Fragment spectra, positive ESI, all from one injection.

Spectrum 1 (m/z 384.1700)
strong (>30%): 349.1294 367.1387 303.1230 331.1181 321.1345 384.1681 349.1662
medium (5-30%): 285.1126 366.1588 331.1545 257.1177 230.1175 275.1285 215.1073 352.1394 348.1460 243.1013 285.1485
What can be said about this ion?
Reads as metal adduct ion. RT = 4.3 min

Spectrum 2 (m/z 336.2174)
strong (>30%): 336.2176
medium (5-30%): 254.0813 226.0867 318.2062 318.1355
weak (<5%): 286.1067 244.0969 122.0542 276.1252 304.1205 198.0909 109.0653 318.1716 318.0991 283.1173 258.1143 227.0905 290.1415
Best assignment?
Reads as metal adduct ion. RT = 4.3 min

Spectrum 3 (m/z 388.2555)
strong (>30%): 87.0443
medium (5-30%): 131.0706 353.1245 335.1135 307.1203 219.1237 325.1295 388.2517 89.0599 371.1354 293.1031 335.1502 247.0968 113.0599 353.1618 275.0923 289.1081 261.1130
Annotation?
[M+NH4]+ of C16H34O9; best candidate, uncertain: Octaethylene glycol, OCCOCCOCCOCCOCCOCCOCCOCCO. RT = 4.3 min.
Candidates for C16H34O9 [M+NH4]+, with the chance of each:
  0.56 Octaethylene glycol, OCCOCCOCCOCCOCCOCCOCCOCCO
  0.44 other
Fragment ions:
  388.2517: precursor
  131.0706: C6H11O3+
  113.0599: C6H9O2+
  89.0599: C4H9O2+
  87.0443: C4H7O2+

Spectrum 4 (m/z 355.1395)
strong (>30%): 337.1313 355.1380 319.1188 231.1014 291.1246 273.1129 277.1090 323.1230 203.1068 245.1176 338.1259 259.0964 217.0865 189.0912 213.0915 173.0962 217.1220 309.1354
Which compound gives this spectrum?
C17H23O8+; most likely C17H22O8 as [M+H]+. No structure assigned. RT = 4.3 min.
Fragment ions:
  355.1380: precursor
  319.1188: C17H19O6+ (2 H2O lost)
  273.1129: C16H17O4+ (CH6O4 lost)
  259.0964: C15H15O4+ (C2H8O4 lost)
  245.1176: C15H17O3+
  231.1014: C14H15O3+
  217.1220: C14H17O2+
  217.0865: C13H13O3+
  213.0915: C14H13O2+
  203.1068: C13H15O2+
  189.0912: C12H13O2+
  173.0962: C12H13O+

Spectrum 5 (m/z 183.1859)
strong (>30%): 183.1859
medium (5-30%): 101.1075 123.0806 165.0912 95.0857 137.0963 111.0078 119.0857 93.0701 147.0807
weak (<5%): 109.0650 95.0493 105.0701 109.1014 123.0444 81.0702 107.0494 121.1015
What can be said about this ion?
C11H23N2+; most likely C11H22N2 as [M+H]+. No structure assigned. RT = 4.3 min

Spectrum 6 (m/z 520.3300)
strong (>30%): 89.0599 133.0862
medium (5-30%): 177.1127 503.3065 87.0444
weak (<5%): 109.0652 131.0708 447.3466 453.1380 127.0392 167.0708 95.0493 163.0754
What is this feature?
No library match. Formula candidates: C26H50NO7S+ 0.22. By mass alone: 133.0862 C6H13O3+, 89.0599 C4H9O2+, 87.0444 C4H7O2+. Possible markers: 133.0862 (polyethylene glycol unit), 89.0599 (polyethylene glycol unit). RT = 4.3 min

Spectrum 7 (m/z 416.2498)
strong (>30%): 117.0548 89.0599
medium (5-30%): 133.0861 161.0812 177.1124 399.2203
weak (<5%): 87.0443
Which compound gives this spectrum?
[M+NH4]+ of C17H34O10; a weak lead is COC(=O)COCCOCCOCCOCCOCCOCCOCCO or something close to it. Class: Carboxylic acids and derivatives. RT = 4.3 min.
Candidates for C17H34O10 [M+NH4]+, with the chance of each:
  0.38 COC(=O)COCCOCCOCCOCCOCCOCCOCCO
  0.62 other
Fragment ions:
  177.1124: C8H17O4+
  161.0812: C7H13O4+
  133.0861: C6H13O3+
  117.0548: C5H9O3+
  89.0599: C4H9O2+

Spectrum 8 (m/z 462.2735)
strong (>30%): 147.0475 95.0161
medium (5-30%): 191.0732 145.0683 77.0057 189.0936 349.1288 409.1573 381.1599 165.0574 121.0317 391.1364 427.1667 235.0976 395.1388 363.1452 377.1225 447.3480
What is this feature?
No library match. No confident formula. RT = 4.4 min

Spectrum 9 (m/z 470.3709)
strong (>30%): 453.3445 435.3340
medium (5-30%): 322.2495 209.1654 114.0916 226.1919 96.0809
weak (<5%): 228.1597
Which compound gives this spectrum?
[M+NH4]+ of C24H44N4O4; best candidate, uncertain: O=C1CCCCCNC(=O)CCCCCNC(=O)CCCCCNC(=O)CCCCCN1. Class: Lactams. RT = 4.4 min.
Candidates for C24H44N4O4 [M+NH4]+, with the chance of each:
  0.63 O=C1CCCCCNC(=O)CCCCCNC(=O)CCCCCNC(=O)CCCCCN1
  0.37 other
Fragment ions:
  453.3445: C24H45N4O4+ (NH3 lost)
  435.3340: C24H43N4O3+ (H2O + NH3 lost)
  322.2495: C18H32N3O2+
  228.1597: C12H22NO3+
  226.1919: C12H24N3O+
  209.1654: C12H21N2O+
  114.0916: C6H12NO+
  96.0809: C6H10N+

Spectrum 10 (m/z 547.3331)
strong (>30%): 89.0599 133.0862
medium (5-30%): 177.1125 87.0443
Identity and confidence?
Likely dodecaethylene glycol, OCCOCCOCCOCCOCCOCCOCCOCCOCCOCCOCCOCCO (C24H50O13, [M+H]+). Class: Organooxygen compounds. RT = 4.4 min.
Candidates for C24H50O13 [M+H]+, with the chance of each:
  0.84 dodecaethylene glycol, OCCOCCOCCOCCOCCOCCOCCOCCOCCOCCOCCOCCO
  0.16 other
Fragment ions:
  177.1125: C8H17O4+ (piece *CCOCCOCCOCCO)
  133.0862: C6H13O3+ (piece *CCOCCOCCO)
  89.0599: C4H9O2+ (piece *CCOCCO)
  87.0443: C4H7O2+

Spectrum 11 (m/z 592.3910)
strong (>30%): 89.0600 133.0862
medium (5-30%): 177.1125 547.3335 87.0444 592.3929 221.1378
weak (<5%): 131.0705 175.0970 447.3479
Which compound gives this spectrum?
C26H58NO13+; most likely C26H54O13 as [M+NH4]+. No structure assigned. Class: Organooxygen compounds. RT = 4.4 min.
Candidates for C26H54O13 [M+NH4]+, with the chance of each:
  0.43 CCOCCOCCOCCOCCOCCOCCOCCOCCOCCOCCOCCOCCO
  0.05 OCCOCCOCCOCCOCCOCCCCOCCOCCOCCOCCOCCOCCO
  0.52 other
Fragment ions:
  592.3929: precursor
  547.3335: C24H51O13+ (C2H7N lost)
  221.1378: C10H21O5+
  177.1125: C8H17O4+
  133.0862: C6H13O3+
  131.0705: C6H11O3+
  89.0600: C4H9O2+
  87.0444: C4H7O2+

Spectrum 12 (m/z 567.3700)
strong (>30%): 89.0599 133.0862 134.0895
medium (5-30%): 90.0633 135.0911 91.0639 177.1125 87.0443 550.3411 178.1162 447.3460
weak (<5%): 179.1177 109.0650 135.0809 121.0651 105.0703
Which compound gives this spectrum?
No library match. No confident formula. By mass alone: 133.0862 C6H13O3+, 89.0599 C4H9O2+, 87.0443 C4H7O2+. Possible markers: 133.0862 (polyethylene glycol unit), 89.0599 (polyethylene glycol unit). RT = 4.4 min

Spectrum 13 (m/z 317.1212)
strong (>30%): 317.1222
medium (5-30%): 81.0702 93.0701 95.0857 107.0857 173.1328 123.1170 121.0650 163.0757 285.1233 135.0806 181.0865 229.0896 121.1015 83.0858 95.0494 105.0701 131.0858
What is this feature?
C12H22NaO8+; most likely C12H22O8 as [M+Na]+. No structure assigned. This ion alone may not settle the call. RT = 4.4 min.
Fragment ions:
  317.1222: precursor
  181.0865: C10H13O3+
  163.0757: C10H11O2+
  135.0806: C9H11O+
  131.0858: C10H11+
  123.1170: C9H15+
  121.1015: C9H13+
  121.0650: C8H9O+
  107.0857: C8H11+
  105.0701: C8H9+
  95.0857: C7H11+
  95.0494: C6H7O+
  93.0701: C7H9+
  83.0858: C6H11+
  81.0702: C6H9+

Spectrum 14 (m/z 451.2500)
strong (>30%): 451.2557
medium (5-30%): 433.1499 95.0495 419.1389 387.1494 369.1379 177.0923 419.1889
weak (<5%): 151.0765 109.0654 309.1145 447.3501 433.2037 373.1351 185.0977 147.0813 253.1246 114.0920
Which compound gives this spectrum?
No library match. No confident formula. By mass alone: 114.0920 C6H12NO+, 109.0654 C7H9O+, 95.0495 C6H7O+. RT = 4.5 min

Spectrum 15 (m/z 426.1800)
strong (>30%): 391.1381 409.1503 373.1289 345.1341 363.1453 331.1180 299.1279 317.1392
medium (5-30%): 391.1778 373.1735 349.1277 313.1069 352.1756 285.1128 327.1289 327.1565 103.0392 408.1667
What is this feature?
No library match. No confident formula. By mass alone: 103.0392 C4H7O3+. RT = 4.5 min

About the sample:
Source given for the study: environmental samples
Mass spectrometer: Q Exactive
This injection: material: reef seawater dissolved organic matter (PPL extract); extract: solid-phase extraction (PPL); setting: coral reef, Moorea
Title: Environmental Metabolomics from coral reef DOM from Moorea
